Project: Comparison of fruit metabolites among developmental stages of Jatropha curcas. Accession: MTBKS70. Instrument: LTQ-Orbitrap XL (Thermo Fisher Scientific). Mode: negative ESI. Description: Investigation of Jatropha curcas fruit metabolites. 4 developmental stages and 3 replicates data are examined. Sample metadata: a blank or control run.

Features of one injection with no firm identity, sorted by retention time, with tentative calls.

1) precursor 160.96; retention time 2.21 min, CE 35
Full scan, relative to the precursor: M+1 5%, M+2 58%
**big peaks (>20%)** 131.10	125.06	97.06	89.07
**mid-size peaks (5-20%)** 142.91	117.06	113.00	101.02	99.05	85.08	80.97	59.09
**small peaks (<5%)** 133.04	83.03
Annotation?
Ion formula probably C6H3Cl2O-. Possibly formed in the source.

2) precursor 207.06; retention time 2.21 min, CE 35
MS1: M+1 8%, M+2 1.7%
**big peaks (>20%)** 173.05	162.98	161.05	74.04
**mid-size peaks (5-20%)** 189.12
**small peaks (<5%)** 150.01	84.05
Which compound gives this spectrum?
Ion formula probably C10H11N2OS-. Possibly formed in the source.

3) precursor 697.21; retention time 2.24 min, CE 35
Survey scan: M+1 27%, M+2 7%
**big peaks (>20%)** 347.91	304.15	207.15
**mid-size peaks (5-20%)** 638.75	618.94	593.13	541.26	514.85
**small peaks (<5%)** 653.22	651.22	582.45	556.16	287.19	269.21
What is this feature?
Ion formula probably C32H37N6O8S2-. Another ion of the same compound would help confirm this.

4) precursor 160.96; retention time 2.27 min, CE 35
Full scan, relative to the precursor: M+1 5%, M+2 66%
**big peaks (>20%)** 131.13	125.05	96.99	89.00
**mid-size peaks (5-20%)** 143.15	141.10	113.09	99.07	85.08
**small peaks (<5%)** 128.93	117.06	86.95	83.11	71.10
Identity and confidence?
Ion formula probably C6H3Cl2O-. Possibly formed in the source.

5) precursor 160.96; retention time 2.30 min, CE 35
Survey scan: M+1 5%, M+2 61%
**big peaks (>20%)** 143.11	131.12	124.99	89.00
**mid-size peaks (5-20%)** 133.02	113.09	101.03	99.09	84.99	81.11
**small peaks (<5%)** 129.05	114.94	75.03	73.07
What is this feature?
Ion formula probably C6H3Cl2O-. Possibly formed in the source.

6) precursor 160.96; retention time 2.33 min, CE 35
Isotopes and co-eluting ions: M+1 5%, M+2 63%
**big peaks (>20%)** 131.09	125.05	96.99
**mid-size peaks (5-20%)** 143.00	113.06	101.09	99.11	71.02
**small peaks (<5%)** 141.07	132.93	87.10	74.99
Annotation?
Ion formula probably C6H3Cl2O-. Possibly formed in the source.

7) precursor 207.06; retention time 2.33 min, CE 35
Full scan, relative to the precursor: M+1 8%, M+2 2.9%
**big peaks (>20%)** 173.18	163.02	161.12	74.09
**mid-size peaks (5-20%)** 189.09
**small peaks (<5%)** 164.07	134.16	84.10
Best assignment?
Ion formula probably C10H11N2OS-. Possibly formed in the source.

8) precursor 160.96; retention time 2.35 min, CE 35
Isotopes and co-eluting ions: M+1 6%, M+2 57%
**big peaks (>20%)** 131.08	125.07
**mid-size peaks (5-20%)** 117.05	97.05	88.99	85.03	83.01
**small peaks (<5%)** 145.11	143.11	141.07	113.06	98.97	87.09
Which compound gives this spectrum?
Ion formula probably C6H3Cl2O-. Possibly formed in the source.

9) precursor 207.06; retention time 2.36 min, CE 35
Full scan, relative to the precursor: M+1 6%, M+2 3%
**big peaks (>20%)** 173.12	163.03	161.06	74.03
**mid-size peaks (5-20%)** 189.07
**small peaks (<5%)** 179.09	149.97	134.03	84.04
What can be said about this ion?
Ion formula probably C10H11N2OS-. Possibly formed in the source.

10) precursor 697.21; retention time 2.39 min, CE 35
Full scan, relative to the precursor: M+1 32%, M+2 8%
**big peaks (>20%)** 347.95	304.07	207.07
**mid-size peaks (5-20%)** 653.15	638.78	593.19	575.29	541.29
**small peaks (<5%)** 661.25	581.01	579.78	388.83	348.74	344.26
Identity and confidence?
Tentatively Ampicillin, CC1(C)SC2C(NC(=O)C(N)c3ccccc3)C(=O)N2C1C(=O)O or a related isomer (C16H19N3O4S, [2M-H]-). Another ion of the same compound would help confirm this. (p = 0.69)

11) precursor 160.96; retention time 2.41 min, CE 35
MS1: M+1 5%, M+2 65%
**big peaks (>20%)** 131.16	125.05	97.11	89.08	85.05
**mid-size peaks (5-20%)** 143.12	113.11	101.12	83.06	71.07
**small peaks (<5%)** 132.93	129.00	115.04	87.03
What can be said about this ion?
Ion formula probably C6H3Cl2O-. Possibly formed in the source.

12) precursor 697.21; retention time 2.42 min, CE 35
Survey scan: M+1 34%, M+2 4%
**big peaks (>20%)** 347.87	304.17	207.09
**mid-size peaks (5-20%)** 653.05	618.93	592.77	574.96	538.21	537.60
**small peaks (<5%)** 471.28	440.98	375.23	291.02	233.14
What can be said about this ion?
Ion formula probably C32H37N6O8S2-. Another ion of the same compound would help confirm this.

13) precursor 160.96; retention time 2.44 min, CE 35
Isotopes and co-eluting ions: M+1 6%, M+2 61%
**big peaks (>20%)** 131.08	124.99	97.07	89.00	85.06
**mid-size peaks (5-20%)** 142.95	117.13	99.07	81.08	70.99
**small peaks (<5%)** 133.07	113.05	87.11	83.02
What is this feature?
Ion formula probably C6H3Cl2O-. Possibly formed in the source.

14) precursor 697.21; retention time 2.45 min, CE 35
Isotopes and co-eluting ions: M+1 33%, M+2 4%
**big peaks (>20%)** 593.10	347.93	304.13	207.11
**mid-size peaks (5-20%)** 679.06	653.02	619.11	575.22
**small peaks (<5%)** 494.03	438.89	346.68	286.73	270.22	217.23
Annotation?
Tentatively Ampicillin, CC1(C)SC2C(NC(=O)C(N)c3ccccc3)C(=O)N2C1C(=O)O or a related isomer (C16H19N3O4S, [2M-H]-). Another ion of the same compound would help confirm this. (p = 0.64)

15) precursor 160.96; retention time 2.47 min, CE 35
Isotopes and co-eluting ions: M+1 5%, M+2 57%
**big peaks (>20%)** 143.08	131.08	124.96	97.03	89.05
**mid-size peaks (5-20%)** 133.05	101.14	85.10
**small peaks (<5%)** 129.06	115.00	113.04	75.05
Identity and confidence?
Composition C6H3Cl2O-; not identified further. Possibly formed in the source.

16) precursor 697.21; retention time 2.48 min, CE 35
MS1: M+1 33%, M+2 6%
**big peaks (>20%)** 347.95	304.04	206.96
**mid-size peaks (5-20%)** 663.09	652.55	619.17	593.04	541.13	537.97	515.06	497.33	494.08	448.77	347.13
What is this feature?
Tentatively Ampicillin, CC1(C)SC2C(NC(=O)C(N)c3ccccc3)C(=O)N2C1C(=O)O or a related isomer (C16H19N3O4S, [2M-H]-). Another ion of the same compound would help confirm this. (p = 0.67)

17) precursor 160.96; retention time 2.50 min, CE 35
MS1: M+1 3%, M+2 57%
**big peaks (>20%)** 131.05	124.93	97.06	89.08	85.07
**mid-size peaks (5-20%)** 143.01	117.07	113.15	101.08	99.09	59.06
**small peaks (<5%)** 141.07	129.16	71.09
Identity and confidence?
Ion formula probably C6H3Cl2O-. Possibly formed in the source.

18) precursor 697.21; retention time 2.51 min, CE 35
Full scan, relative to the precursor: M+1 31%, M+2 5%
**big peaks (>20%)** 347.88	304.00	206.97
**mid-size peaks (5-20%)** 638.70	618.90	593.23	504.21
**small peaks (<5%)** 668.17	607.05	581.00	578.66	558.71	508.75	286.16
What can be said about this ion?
Ion formula probably C32H37N6O8S2-. Another ion of the same compound would help confirm this.

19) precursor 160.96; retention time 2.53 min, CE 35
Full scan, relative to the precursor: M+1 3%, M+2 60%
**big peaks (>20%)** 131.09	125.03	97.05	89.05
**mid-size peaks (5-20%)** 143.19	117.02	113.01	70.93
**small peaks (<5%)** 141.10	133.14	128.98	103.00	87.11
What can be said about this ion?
Ion formula probably C6H3Cl2O-. Possibly formed in the source.

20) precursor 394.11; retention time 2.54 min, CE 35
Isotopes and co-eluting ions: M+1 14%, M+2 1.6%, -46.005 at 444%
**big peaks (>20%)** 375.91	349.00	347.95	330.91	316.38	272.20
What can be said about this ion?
Ion formula probably C17H20N3O6S-. Another ion of the same compound would help confirm this.

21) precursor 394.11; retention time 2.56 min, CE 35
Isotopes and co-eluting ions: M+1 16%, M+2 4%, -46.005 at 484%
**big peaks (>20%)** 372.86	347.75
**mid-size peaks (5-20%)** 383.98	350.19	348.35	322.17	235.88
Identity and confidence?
Ion formula probably C17H20N3O6S-. Another ion of the same compound would help confirm this.

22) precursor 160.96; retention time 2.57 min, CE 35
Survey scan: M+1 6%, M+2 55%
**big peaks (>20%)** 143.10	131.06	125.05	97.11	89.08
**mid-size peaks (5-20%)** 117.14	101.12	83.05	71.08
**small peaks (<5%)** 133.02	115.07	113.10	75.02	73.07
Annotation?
Ion formula probably C6H3Cl2O-. Possibly formed in the source.

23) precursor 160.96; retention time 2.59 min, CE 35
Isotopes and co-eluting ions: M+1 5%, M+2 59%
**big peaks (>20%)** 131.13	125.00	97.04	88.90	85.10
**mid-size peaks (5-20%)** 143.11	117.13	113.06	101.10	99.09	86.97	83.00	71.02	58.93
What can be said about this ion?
Ion formula probably C6H3Cl2O-. Possibly formed in the source.

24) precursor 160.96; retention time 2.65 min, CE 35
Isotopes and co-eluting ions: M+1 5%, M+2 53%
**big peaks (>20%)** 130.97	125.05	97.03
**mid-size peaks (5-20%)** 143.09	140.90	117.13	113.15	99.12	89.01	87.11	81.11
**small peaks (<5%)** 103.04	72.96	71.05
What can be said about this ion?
Ion formula probably C6H3Cl2O-. Possibly formed in the source.

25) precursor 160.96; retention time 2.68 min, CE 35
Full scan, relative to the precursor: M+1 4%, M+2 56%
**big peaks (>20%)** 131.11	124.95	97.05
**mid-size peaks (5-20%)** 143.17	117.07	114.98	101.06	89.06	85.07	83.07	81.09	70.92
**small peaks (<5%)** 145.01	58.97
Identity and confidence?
Ion formula probably C6H3Cl2O-. Possibly formed in the source.

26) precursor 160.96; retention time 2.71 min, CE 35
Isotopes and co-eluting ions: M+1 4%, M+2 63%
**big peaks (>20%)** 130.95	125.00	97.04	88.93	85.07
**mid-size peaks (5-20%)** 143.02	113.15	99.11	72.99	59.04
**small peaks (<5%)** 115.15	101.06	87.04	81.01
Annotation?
Ion formula probably C6H3Cl2O-. Possibly formed in the source.

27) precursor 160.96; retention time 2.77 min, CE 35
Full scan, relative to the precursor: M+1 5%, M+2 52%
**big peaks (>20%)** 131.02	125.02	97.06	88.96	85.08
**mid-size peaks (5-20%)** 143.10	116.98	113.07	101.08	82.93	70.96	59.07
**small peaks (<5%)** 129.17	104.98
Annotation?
Ion formula probably C6H3Cl2O-. Possibly formed in the source.

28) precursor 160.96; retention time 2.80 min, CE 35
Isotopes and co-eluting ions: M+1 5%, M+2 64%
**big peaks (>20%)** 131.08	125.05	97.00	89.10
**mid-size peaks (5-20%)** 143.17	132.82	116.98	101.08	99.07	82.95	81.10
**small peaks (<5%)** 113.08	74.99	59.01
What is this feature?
Ion formula probably C6H3Cl2O-. Possibly formed in the source.

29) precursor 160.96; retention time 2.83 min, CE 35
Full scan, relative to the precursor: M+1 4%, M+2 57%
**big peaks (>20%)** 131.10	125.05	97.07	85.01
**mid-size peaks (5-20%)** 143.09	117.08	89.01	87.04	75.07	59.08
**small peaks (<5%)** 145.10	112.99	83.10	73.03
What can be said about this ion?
Ion formula probably C6H3Cl2O-. Possibly formed in the source.
